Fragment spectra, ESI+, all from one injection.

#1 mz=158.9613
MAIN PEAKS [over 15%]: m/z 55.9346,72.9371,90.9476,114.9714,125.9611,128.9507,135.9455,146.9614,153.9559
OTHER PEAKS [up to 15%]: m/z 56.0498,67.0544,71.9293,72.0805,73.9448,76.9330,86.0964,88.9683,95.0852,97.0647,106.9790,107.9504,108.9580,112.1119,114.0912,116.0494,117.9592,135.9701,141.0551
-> Likely inorganic or metal-containing ion. tR 4.2 min.

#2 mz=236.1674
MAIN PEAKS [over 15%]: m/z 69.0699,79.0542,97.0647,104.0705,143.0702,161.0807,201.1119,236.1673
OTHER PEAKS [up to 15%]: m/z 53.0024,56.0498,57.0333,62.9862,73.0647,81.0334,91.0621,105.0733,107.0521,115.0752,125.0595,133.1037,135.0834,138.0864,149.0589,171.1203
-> Low-mass fragments fit 104.0705 C4H10NO2+, 73.0647 C4H9O+. tR 4.2 min.

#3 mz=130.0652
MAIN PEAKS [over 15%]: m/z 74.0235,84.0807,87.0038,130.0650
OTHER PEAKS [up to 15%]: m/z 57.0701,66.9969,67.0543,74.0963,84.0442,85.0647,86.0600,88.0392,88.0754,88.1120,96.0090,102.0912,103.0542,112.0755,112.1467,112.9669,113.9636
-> Composition C9H8N+; not identified further. A better scan would help confirm this. tR 4.3 min.

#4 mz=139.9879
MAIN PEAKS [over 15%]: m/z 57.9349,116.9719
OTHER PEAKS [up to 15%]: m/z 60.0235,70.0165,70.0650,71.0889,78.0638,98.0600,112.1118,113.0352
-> Likely inorganic or metal-containing ion. A better scan would help confirm this. tR 4.3 min.

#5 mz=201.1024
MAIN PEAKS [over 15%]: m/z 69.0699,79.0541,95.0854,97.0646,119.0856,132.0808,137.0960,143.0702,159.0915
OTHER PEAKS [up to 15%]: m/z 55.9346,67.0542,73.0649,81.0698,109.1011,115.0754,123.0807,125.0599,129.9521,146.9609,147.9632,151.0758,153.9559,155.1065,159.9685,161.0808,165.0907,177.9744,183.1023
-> Composition C12H13N2O+; not identified further. A better scan would help confirm this. tR 4.3 min.
Peaks:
- m/z 67.0542 C5H7+ (loss of C7H6N2O)
- m/z 69.0699 C5H9+ (loss of C7H4N2O)
- m/z 73.0649 C4H9O+ (loss of C8H4N2)
- m/z 79.0541 C6H7+ (loss of C6H6N2O)
- m/z 81.0698 C6H9+ (loss of C6H4N2O)
- m/z 97.0646 C6H9O+ (loss of C6H4N2)
- m/z 119.0856 C9H11+ (loss of C3H2N2O)
- m/z 123.0807 C8H11O+ (loss of C4H2N2)
- m/z 132.0808 C9H10N+ (loss of C3H3NO)
- m/z 159.0915 C10H11N2+ (loss of C2H2O)

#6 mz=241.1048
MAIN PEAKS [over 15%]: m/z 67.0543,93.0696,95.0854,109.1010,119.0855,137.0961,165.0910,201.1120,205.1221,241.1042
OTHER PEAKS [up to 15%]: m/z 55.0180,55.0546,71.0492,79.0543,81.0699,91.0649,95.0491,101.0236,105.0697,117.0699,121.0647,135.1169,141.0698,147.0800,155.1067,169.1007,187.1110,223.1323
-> C10H18NaO5+; most likely C10H18O5 as [M+Na]+. No structure assigned. Another ion of the same compound would help confirm this. tR 4.3 min.
Peaks:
- m/z 55.0180 C3H3O+ (loss of C7H15NaO4)
- m/z 55.0546 C4H7+ (loss of C6H11NaO5)
- m/z 67.0543 C5H7+ (loss of C5H11NaO5)
- m/z 71.0492 C4H7O+ (loss of C6H11NaO4)
- m/z 79.0543 C6H7+ (loss of C4H11NaO5)
- m/z 81.0699 C6H9+ (loss of C4H9NaO5)
- m/z 93.0696 C7H9+ (loss of C3H9NaO5)
- m/z 95.0491 C6H7O+ (loss of C4H11NaO4)
- m/z 95.0854 C7H11+ (loss of C3H7NaO5)
- m/z 101.0236 C4H5O3+ (loss of C6H13NaO2)
- m/z 105.0697 C8H9+ (loss of C2H9NaO5)
- m/z 109.1010 C8H13+ (loss of C2H5NaO5)
- m/z 117.0699 C9H9+ (loss of CH9NaO5)
- m/z 119.0855 C9H11+ (loss of CH7NaO5)
- m/z 121.0647 C8H9O+ (loss of C2H9NaO4)
- m/z 137.0961 C9H13O+ (loss of CH5NaO4)
- m/z 147.0800 C10H11O+ (loss of H7NaO4)
- m/z 155.1067 C9H15O2+ (loss of CH3NaO3)
- m/z 165.0910 C10H13O2+ (loss of H5NaO3)
- m/z 201.1120 C10H17O4+ (loss of HNaO)
- m/z 241.1042 C10H18NaO5+ (precursor)

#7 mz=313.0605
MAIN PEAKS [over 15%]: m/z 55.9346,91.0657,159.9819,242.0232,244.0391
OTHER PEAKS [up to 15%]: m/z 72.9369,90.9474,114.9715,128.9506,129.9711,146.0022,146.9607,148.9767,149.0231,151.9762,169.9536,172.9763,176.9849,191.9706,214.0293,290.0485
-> Likely inorganic or metal-containing ion. tR 4.3 min.

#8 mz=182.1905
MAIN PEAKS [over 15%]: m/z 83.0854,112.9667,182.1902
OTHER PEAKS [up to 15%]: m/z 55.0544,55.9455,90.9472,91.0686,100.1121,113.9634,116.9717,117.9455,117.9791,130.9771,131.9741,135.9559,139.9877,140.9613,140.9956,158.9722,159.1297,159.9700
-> Composition C12H24N+; not identified further. tR 4.4 min.

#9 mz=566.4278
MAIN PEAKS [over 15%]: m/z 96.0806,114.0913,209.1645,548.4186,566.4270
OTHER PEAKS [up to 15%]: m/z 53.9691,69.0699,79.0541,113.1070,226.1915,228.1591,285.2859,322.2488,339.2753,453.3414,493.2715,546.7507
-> Best ion formula, uncertain: C30H56N5O5+. Likely class: Lactams. tR 4.4 min.
Peaks:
- m/z 69.0699 C5H9+
- m/z 79.0541 C6H7+
- m/z 96.0806 C6H10N+
- m/z 113.1070 C6H13N2+
- m/z 114.0913 C6H12NO+
- m/z 209.1645 C12H21N2O+
- m/z 226.1915 C12H24N3O+
- m/z 228.1591 C12H22NO3+
- m/z 322.2488 C18H32N3O2+
- m/z 339.2753 C18H35N4O2+
- m/z 453.3414 C24H45N4O4+ (loss of C6H11NO)
- m/z 548.4186 C30H54N5O4+ (loss of H2O)
- m/z 566.4270 C30H56N5O5+ (precursor)
Chance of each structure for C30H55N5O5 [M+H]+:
- O=C1CCCCCNC(=O)CCCCCNC(=O)CCCCCNC(=O)CCCCCNC(=O)CCCCCN1, p=0.48
- other, p=0.52

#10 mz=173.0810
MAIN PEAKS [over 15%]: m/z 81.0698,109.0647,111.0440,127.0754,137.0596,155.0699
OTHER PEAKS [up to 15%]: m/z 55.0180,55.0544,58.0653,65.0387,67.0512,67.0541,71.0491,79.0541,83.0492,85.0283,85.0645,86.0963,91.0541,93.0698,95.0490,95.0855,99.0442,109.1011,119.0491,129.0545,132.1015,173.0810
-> Losses from the precursor: H2O to 155.0699, 2 H2O to 137.0596, CH2O2 to 127.0754, CH2O2 + H2O to 109.0647. Low-mass fragments fit 155.0699 C8H11O3+, 127.0754 C7H11O2+, 111.0440 C6H7O2+, 109.0647 C7H9O+, 93.0698 C7H9+, 85.0645 C5H9O+, 85.0283 C4H5O2+, 83.0492 C5H7O+, 81.0698 C6H9+, 79.0541 C6H7+, 67.0541 C5H7+, 55.0180 C3H3O+. tR 4.4 min.

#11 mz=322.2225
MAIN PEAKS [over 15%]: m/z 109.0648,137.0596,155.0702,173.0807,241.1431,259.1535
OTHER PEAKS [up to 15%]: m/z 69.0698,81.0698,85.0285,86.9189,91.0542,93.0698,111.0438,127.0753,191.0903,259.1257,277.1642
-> C15H32NO6+; most likely C15H28O6 as [M+NH4]+. No structure assigned. tR 4.4 min.
Peaks:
- m/z 81.0698 C6H9+
- m/z 109.0648 C7H9O+
- m/z 111.0438 C6H7O2+
- m/z 127.0753 C7H11O2+ (loss of C8H21NO4)
- m/z 137.0596 C8H9O2+ (loss of C7H23NO4)
- m/z 155.0702 C8H11O3+ (loss of C7H21NO3)
- m/z 173.0807 C8H13O4+ (loss of C7H19NO2)
- m/z 241.1431 C13H21O4+ (loss of C2H11NO2)
- m/z 259.1535 C13H23O5+ (loss of C2H9NO)

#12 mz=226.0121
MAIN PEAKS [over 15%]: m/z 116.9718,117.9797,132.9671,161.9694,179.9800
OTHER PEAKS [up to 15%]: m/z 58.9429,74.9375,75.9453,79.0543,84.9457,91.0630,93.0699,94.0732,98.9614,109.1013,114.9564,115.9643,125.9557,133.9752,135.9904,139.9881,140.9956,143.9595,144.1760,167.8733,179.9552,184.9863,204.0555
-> Likely inorganic or metal-containing ion. tR 4.4 min.

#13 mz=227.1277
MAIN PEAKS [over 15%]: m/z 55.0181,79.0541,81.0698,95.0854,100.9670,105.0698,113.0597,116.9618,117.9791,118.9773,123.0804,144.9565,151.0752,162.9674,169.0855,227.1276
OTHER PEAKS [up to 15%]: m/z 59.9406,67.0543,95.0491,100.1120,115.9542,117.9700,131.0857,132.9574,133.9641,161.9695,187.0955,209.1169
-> C12H19O4+; most likely C12H18O4 as [M+H]+. No structure assigned. tR 4.4 min.
Peaks:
- m/z 55.0181 C3H3O+ (loss of C9H16O3)
- m/z 67.0543 C5H7+ (loss of C7H12O4)
- m/z 79.0541 C6H7+ (loss of C6H12O4)
- m/z 81.0698 C6H9+ (loss of C6H10O4)
- m/z 95.0491 C6H7O+ (loss of C6H12O3)
- m/z 95.0854 C7H11+ (loss of C5H8O4)
- m/z 105.0698 C8H9+ (loss of C4H10O4)
- m/z 113.0597 C6H9O2+ (loss of C6H10O2)
- m/z 123.0804 C8H11O+ (loss of C4H8O3)
- m/z 131.0857 C10H11+ (loss of C2H8O4)
- m/z 151.0752 C9H11O2+ (loss of C3H8O2)
- m/z 169.0855 C9H13O3+ (loss of C3H6O)
- m/z 187.0955 C9H15O4+ (loss of C3H4)
- m/z 209.1169 C12H17O3+ (loss of H2O)
- m/z 227.1276 C12H19O4+ (precursor)

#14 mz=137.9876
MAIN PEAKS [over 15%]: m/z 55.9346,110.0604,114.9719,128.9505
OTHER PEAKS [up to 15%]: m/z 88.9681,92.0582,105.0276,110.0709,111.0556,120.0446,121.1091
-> Likely inorganic or metal-containing ion. tR 4.4 min.

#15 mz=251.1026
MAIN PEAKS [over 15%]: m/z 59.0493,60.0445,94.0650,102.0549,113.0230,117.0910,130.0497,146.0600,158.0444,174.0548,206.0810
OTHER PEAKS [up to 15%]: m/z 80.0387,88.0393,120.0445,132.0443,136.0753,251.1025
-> Tentatively methyl 4-(2-aminophenyl)-2-formamido-4-oxobutanoate, COC(=O)C(CC(=O)c1ccccc1N)NC=O or a related isomer (C12H14N2O4, [M+H]+). Likely class: Carboxylic acids and derivatives. tR 4.4 min.
Peaks:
- m/z 59.0493 C3H7O+ (loss of C9H8N2O3)
- m/z 60.0445 C2H6NO+ (loss of C10H9NO3)
- m/z 88.0393 C3H6NO2+ (loss of C9H9NO2)
- m/z 94.0650 C6H8N+ (loss of C6H7NO4)
- m/z 102.0549 C4H8NO2+ (loss of C8H7NO2)
- m/z 113.0230 C5H5O3+ (loss of C7H10N2O)
- m/z 120.0445 C7H6NO+ (loss of C5H9NO3)
- m/z 130.0497 C5H8NO3+ (loss of C7H7NO)
- m/z 132.0443 C8H6NO+ (loss of C4H9NO3)
- m/z 136.0753 C8H10NO+ (loss of C4H5NO3)
- m/z 146.0600 C9H8NO+ (loss of C3H7NO3)
- m/z 158.0444 C6H8NO4+ (loss of C6H7N)
- m/z 174.0548 C10H8NO2+ (loss of C2H7NO2)
- m/z 206.0810 C11H12NO3+ (loss of CH3NO)
- m/z 251.1025 C12H15N2O4+ (precursor)
Chance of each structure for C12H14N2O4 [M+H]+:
- methyl 4-(2-aminophenyl)-2-formamido-4-oxobutanoate, COC(=O)C(CC(=O)c1ccccc1N)NC=O, p=0.34
- other, p=0.66

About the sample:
Sample origin: Mus musculus
MS platform: Q Exactive
Extract: 70% methanol
Genotype: Baat knockout
Material: blood serum
Study: BAAT knockout mouse metabolome
Repository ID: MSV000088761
